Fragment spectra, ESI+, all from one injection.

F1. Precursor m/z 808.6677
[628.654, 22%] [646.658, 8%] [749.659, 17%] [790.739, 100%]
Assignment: Tentative composition C48H90NO8+. A better scan would help confirm this. Much of the strong signal is not assigned to this ion. RT = 22.4 min

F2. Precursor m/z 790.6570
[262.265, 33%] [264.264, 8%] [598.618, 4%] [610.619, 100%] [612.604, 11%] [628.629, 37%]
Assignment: Tentative composition C48H88NO7+. A better scan would help confirm this. RT = 22.4 min

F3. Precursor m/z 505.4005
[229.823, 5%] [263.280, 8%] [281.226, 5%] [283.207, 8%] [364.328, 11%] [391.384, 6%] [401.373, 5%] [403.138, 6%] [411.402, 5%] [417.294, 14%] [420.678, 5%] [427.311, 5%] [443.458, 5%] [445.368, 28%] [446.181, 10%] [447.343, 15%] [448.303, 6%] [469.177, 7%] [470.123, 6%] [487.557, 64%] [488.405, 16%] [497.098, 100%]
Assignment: Tentative composition C30H53N2O4+. A better scan would help confirm this. RT = 22.4 min

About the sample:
Acquired on: LTQ Velos ETD
Study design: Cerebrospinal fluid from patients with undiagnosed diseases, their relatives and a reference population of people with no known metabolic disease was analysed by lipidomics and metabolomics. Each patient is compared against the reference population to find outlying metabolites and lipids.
This injection: run type: pooled QC; method: LC-MS/MS lipidomics, positive mode
Title: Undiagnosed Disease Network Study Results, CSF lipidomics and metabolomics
